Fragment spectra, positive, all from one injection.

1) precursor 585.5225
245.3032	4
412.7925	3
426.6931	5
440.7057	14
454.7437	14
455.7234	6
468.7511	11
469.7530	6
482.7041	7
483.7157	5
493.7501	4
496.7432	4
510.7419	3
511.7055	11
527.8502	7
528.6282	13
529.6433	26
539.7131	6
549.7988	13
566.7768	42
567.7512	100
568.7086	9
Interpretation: The ion is C39H69O3+. This ion alone may not settle the call. Much of the strong signal is not assigned to this ion. Retention time: 56.9 min.

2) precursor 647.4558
479.2706	6	C30H40O3P+
535.3330	100	C34H48O3P+
591.3958	61	C38H56O3P+ (loss of C4H8)
647.4584	12	precursor
Interpretation: Likely Irgafos 168, CC(C)(C)c1ccc(OP(Oc2ccc(C(C)(C)C)cc2C(C)(C)C)Oc2ccc(C(C)(C)C)cc2C(C)(C)C)c(C(C)(C)C)c1 (C42H63O3P, [M+H]+). Class: Benzene and substituted derivatives. Retention time: 57.0 min.
Chance of each structure for C42H63O3P [M+H]+: Irgafos 168, CC(C)(C)c1ccc(OP(Oc2ccc(C(C)(C)C)cc2C(C)(C)C)Oc2ccc(C(C)(C)C)cc2C(C)(C)C)c(C(C)(C)C)c1: 83%; other: 17%

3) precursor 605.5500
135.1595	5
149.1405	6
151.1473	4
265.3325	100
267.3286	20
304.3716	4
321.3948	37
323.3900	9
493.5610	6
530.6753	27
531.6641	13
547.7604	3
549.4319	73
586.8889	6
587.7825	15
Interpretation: The ion is C39H73O4+. This scan alone may not settle the call. Retention time: 57.0 min.

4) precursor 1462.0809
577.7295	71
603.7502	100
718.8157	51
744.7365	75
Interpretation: Ion formula probably C78H156N2NaO16P2+. This ion alone may not settle the call. Much of the strong signal is not assigned to this ion. Retention time: 57.0 min.

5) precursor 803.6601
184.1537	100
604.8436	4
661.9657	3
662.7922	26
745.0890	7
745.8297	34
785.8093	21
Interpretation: Ion formula probably C45H92N2O7P+. This scan alone may not settle the call. Much of the strong signal is not assigned to this ion. Retention time: 57.2 min.

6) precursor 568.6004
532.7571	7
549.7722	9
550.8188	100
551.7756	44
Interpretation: The ion is C37H78NO2+. This scan alone may not settle the call. Retention time: 57.2 min.

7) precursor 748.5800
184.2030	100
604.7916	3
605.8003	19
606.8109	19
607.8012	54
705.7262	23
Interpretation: Ion formula probably C41H83NO8P+. This scan alone may not settle the call. Much of the strong signal is not assigned to this ion. Retention time: 57.4 min.

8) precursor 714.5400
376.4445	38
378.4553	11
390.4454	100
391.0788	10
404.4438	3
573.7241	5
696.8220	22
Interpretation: The ion is C40H77NO7P+. This scan alone may not settle the call. Much of the strong signal is not assigned to this ion. Retention time: 57.4 min.

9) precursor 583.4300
415.2393	4	C25H36O3P+
471.3017	51	C29H44O3P+
527.3639	100	C33H52O3P+ (loss of C4H8)
583.4265	17	precursor
Interpretation: Ion formula probably C37H60O3P+. This scan alone may not settle the call. Retention time: 57.4 min.
Chance of each structure for C37H59O3P [M+H]+: CCCCC(CC)COP1Oc2c(cc(C(C)(C)C)cc2C(C)(C)C)Cc2cc(C(C)(C)C)cc(C(C)(C)C)c2O1: 12%; CCCCCCCCOP1Oc2c(cc(C(C)(C)C)cc2C(C)(C)C)Cc2cc(C(C)(C)C)cc(C(C)(C)C)c2O1: 7%; other: 81%

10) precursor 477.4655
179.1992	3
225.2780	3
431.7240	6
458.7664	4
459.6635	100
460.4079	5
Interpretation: The ion is C32H61O2+. This scan alone may not settle the call. Much of the strong signal is not assigned to this ion. Retention time: 57.5 min.

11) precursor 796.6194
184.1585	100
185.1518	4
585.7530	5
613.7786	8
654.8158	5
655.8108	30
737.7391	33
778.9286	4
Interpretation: Ion formula probably C46H87NO7P+. Much of the strong signal is not assigned to this ion. Retention time: 57.5 min.

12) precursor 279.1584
149.0232	100	C8H5O3+
Interpretation: [M+H]+ of C16H22O4; a weak lead is Dibutyl phthalate, CCCCOC(=O)c1ccccc1C(=O)OCCCC or something close to it. Class: Benzene and substituted derivatives. Retention time: 57.6 min.
Chance of each structure for C16H22O4 [M+H]+: Dibutyl phthalate, CCCCOC(=O)c1ccccc1C(=O)OCCCC: 52%; Diisobutyl phthalate, CC(C)COC(=O)c1ccccc1C(=O)OCC(C)C: 7%; MEHP, CCCCC(CC)COC(=O)c1ccccc1C(=O)O: 5%; other: 36%

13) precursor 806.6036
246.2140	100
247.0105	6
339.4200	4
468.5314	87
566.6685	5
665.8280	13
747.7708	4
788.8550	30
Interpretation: Ion formula probably C47H85NO7P+. Much of the strong signal is not assigned to this ion. Retention time: 57.7 min.

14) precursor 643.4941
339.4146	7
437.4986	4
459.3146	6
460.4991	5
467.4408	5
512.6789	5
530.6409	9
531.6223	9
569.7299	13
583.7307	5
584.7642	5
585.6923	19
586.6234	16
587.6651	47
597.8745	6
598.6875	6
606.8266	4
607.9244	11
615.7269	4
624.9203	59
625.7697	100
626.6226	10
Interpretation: Ion formula probably C40H67O6+. This scan alone may not settle the call. Retention time: 57.8 min.

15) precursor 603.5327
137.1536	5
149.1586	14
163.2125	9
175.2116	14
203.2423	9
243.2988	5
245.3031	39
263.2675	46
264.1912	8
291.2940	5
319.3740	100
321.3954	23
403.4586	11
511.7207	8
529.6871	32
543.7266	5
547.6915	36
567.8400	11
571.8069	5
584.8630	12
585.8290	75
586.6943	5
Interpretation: The ion is C39H71O4+. This scan alone may not settle the call. Retention time: 57.9 min.

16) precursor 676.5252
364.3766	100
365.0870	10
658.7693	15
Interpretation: The ion is C37H75NO7P+. This scan alone may not settle the call. Much of the strong signal is not assigned to this ion. Retention time: 58.0 min.

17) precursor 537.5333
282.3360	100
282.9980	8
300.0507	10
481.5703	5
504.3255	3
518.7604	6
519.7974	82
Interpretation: The ion is C34H69N2O2+. This scan alone may not settle the call. Much of the strong signal is not assigned to this ion. Retention time: 58.0 min.

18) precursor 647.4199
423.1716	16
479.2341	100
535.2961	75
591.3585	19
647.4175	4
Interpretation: Neutral losses: C4H8 to 591.3585. Ranked ion formulas (unconfirmed): C30H63O14+, score 0.26. Retention time: 58.0 min.

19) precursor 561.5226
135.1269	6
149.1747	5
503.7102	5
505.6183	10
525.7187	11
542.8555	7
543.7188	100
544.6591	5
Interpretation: Ion formula probably C37H69O3+. This scan alone may not settle the call. Much of the strong signal is not assigned to this ion. Retention time: 58.2 min.

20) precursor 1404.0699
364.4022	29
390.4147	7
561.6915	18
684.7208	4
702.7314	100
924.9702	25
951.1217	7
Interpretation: The ion is C78H153N2O14P2+. This ion alone may not settle the call. Much of the strong signal is not assigned to this ion. Retention time: 58.3 min.

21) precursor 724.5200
95.0855	3
120.9660	21
145.9976	8	C2H6NNaO3P+
164.0082	62	C2H8NNaO4P+
184.0731	27
185.0767	10
186.0774	9
279.2679	14	C19H35O+
386.2426	4
441.2371	13	C21H39NaO6P+
561.5236	25
583.5054	16	C37H68NaO3+
681.4822	100	C37H71NaO7P+ (loss of C2H5N)
724.5243	32	precursor
Interpretation: The ion is C39H76NNaO7P+. Class: Glycerophospholipids. This scan alone may not settle the call. Retention time: 58.4 min.

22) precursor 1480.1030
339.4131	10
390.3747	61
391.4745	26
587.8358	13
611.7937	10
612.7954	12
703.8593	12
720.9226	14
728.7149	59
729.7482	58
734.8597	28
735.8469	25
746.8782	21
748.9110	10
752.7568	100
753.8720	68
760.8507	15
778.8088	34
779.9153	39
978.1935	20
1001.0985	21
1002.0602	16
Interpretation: Ion formula probably C84H157N2O14P2+. This ion alone may not settle the call. Much of the strong signal is not assigned to this ion. Retention time: 58.5 min.

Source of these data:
Species: Homo sapiens
Instrument: LTQ Orbitrap Velos
Material: primary human airway epithelial cells
Time: 36 h
Method: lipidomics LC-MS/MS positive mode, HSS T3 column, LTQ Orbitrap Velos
Treatment: icMERS-CoV infection
Title: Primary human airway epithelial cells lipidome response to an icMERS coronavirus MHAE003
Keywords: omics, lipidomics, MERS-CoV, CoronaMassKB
